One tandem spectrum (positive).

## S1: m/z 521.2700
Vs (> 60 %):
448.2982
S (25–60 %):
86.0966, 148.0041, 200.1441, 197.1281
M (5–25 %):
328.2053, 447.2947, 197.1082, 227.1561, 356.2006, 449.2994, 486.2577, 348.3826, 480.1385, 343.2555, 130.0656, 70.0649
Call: By mass alone: 130.0656 C9H8N+, 86.0966 C5H12N+, 70.0649 C4H8N+. Eluted at 4.6 min.

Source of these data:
Species: Mus musculus
Mass spectrometer: Q Exactive
Preparation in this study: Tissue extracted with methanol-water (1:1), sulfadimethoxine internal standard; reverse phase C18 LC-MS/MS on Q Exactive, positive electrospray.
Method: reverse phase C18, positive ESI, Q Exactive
Extract: methanol-water (1:1)
Dataset: ABX 3D Mouse Plates 1-16
